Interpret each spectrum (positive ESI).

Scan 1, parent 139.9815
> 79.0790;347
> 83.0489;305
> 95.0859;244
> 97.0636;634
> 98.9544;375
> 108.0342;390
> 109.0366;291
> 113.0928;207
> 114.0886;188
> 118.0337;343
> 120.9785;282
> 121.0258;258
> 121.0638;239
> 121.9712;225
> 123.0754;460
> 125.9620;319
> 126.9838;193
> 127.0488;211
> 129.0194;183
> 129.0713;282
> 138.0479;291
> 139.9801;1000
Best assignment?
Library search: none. Formula: undetermined. Mass differences fit H2O to 121.9712. Retention 1.4 min.

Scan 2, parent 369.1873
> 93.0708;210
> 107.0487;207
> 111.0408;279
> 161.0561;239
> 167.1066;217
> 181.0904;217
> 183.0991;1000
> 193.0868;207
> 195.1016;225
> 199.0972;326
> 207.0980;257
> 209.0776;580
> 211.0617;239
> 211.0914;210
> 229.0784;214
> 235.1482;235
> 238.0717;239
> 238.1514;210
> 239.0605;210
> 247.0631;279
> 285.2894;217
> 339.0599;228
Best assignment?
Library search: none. Formula: undetermined. Fragments with one fitting formula: 93.0708 C7H9+. Retention 1.3 min.

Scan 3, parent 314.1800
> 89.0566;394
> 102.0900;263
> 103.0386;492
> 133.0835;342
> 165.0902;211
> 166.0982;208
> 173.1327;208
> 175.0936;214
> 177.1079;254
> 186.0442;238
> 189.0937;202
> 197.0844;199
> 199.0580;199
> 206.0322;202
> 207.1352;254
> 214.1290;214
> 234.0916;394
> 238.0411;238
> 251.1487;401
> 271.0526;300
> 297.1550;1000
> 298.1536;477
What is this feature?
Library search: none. Formula: undetermined. Fragments with one fitting formula: 103.0386 C4H7O3+. Retention 2.9 min.

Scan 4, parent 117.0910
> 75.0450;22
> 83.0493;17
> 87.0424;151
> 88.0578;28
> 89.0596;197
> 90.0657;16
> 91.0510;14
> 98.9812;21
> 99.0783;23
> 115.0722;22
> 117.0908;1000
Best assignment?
The ion is C6H13O2+. A better scan would help confirm this. Retention 3.9 min.

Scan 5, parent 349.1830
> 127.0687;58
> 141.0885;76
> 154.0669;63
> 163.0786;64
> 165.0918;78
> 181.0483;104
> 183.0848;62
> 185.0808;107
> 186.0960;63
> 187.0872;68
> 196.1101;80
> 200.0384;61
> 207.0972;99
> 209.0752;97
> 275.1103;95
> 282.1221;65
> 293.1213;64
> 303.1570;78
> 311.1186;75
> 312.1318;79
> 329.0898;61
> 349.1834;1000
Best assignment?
Ion formula probably C14H30NaO8+. Another ion of the same compound would help confirm this. Retention 3.1 min.

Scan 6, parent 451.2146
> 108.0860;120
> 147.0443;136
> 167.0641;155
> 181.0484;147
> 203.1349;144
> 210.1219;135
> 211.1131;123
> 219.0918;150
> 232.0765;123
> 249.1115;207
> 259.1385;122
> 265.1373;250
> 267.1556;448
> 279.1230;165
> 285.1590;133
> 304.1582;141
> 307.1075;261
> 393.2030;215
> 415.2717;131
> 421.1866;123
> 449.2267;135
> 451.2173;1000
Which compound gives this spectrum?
Ion formula probably C25H28FN4O3+. (p = 0.57). Retention 3.2 min.
Candidates for C25H27FN4O3 [M+H]+, with the chance of each: COc1ccc2nccc(C(O)CN3CCC(NCc4nc5cc(F)ccc5o4)CC3)c2c1 20%; something else 80%
Peak assignments: m/z 451.2173 C25H28FN4O3+ (precursor); m/z 393.2030 C23H27N3O3+•; m/z 307.1075 C18H15N2O3+; m/z 285.1590 C17H21N2O2+; m/z 279.1230 C16H15N4O+; m/z 267.1556 C19H20F+; m/z 265.1373 C19H18F+; m/z 249.1115 C12H15N3O3+•; m/z 181.0484 C7H7N3O3+•

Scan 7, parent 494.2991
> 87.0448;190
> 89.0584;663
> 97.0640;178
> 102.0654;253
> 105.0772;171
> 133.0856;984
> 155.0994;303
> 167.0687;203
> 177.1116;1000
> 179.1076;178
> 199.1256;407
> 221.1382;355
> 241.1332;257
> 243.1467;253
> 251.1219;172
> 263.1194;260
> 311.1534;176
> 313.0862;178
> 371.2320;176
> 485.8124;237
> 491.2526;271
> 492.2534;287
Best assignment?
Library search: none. Formula: undetermined. Fragments with one fitting formula: 102.0654 C3H8N3O+, 87.0448 C4H7O2+. Retention 3.8 min.

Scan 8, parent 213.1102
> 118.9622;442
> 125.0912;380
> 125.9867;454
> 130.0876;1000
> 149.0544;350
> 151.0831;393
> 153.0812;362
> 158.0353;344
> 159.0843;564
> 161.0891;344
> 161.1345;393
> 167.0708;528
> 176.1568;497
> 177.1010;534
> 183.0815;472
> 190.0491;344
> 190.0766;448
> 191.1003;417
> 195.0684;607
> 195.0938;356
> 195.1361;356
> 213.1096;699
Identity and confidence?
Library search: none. Formula: undetermined. Retention 2.4 min.

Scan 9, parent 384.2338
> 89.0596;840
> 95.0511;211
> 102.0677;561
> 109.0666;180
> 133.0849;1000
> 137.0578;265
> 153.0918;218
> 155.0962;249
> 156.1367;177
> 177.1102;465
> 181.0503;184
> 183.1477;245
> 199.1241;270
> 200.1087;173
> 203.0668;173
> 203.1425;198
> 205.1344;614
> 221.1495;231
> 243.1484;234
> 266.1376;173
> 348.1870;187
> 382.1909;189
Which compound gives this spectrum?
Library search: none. Formula: undetermined. Fragments with one fitting formula: 153.0918 C9H13O2+, 89.0596 C4H9O2+. Retention 3.7 min.

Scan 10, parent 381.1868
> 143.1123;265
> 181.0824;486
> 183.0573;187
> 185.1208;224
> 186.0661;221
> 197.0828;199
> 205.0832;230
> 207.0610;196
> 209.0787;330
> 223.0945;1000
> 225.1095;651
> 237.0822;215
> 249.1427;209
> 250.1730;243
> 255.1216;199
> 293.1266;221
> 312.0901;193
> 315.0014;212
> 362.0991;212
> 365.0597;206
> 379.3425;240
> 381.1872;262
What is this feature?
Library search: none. Formula: undetermined. Mass differences fit C5H8O4 to 249.1427. Retention 2.3 min.

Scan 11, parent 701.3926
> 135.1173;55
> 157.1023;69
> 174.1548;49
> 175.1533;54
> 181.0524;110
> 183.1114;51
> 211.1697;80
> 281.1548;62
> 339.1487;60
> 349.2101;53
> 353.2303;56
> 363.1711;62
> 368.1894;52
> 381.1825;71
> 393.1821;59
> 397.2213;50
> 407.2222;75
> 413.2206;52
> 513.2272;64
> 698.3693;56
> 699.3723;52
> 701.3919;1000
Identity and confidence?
Ion formula probably C30H62NaO16+. Another ion of the same compound would help confirm this. Retention 3.6 min.

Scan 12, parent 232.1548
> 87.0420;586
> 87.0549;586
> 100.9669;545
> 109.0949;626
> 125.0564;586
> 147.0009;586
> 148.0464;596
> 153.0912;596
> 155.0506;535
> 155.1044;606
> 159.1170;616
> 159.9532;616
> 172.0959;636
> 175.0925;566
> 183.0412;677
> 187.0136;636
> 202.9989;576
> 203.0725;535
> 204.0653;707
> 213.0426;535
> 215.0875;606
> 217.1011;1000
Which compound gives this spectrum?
Ion formula probably C11H22NO4+. Much of the strong signal is not assigned to this ion. Retention 1.3 min.

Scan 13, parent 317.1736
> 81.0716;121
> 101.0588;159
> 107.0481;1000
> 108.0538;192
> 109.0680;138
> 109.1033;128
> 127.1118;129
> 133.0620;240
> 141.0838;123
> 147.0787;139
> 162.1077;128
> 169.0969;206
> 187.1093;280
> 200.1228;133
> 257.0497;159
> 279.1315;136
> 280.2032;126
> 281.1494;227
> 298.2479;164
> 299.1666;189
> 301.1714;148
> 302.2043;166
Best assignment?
Ion formula probably C19H25O4+. A better scan would help confirm this. Much of the strong signal is not assigned to this ion. Retention 3.9 min.

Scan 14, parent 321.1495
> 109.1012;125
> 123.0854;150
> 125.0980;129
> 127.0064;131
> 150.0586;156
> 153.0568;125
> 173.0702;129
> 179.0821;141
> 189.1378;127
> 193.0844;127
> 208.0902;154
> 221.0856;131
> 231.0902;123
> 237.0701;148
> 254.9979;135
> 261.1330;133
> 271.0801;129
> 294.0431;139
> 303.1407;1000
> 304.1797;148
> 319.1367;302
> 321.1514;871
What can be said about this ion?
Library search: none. Formula: undetermined. Fragments with one fitting formula: 109.1012 C8H13+. Retention 2.6 min.

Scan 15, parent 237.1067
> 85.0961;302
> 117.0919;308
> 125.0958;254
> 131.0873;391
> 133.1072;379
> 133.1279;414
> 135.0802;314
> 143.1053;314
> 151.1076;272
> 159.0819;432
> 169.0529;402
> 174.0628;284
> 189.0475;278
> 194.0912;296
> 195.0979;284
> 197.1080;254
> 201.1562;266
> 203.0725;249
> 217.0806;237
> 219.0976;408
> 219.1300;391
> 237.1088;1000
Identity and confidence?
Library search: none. Formula: undetermined. Fragments with one fitting formula: 151.1076 C5H15N2O3+. Retention 1.9 min.

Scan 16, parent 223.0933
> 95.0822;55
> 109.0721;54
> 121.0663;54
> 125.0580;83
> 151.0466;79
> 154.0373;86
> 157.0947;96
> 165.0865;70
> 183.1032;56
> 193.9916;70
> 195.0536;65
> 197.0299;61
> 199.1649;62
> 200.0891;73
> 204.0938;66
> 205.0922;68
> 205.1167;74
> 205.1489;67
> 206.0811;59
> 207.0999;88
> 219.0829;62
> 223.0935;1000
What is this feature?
Ion formula probably C10H16NaO4+. A better scan would help confirm this. Retention 2.6 min.

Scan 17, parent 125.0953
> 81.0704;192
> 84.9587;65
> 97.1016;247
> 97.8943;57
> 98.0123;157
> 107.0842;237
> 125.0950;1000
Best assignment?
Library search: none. Formula: undetermined. Mass differences fit H2O to 107.0842. Fragments with one fitting formula: 97.1016 C7H13+, 81.0704 C6H9+. Retention 3.8 min.

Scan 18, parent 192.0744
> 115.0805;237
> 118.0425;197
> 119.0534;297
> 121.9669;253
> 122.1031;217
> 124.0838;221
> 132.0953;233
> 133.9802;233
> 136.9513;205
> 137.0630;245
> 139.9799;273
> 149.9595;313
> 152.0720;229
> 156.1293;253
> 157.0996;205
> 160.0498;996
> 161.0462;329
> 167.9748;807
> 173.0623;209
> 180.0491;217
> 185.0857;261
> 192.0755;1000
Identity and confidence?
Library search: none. Formula: undetermined. Retention 2.3 min.

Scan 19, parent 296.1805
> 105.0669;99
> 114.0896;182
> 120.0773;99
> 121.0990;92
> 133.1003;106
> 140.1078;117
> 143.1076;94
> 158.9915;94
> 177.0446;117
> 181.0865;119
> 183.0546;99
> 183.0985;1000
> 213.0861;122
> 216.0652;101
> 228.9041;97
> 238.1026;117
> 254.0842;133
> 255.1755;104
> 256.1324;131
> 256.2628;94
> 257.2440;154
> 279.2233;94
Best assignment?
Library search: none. Formula: undetermined. Fragments with one fitting formula: 140.1078 C8H14NO+. Retention 1.9 min.

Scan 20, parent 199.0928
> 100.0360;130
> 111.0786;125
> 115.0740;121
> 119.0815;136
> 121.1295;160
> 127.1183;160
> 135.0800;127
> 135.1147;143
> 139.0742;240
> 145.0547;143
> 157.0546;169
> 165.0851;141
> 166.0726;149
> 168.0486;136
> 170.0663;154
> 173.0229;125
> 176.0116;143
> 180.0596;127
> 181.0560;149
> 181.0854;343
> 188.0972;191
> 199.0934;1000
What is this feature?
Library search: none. Formula: undetermined. Fragments with one fitting formula: 119.0815 C4H11N2O2+. Retention 0.8 min.

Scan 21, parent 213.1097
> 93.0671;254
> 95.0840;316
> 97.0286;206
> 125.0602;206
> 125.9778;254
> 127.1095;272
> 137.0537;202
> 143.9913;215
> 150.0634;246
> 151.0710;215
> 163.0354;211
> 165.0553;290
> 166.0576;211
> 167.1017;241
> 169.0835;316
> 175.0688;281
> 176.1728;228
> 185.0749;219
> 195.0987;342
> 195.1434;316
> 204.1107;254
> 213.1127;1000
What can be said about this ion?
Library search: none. Formula: undetermined. Mass differences fit H2O to 195.0987, C3H2O3 to 127.1095. Retention 2.0 min.

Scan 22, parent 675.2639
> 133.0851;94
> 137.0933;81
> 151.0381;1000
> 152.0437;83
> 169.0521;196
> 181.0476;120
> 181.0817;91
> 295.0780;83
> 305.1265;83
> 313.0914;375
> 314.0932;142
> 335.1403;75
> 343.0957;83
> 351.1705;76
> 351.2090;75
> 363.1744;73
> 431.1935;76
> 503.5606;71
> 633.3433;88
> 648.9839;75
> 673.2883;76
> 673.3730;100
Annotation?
Ion formula probably C34H43O14+. (p = 0.57). Retention 3.9 min.
Candidates for C34H42O14 [M+H]+, with the chance of each: COc1cc(CC(CO)C(CO)Cc2ccc(OC3OC(COC(=O)c4ccc(O)c(OC)c4)C(O)C(O)C3O)c(OC)c2)ccc1O 18%; something else 82%
Peak assignments: m/z 431.1935 C20H31O10+; m/z 363.1744 C27H23O+; m/z 351.2090 C27H27+; m/z 343.0957 C22H15O4+; m/z 313.0914 C14H17O8+; m/z 151.0381 C8H7O3+; m/z 133.0851 C6H13O3+

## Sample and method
Listed for the study as a whole: Homo sapiens, environmental samples
Mass spectrometer: maXis
Preparation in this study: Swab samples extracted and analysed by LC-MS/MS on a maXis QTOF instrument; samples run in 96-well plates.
Material: house wall surface
Dataset: Amazon skin and environmental samples
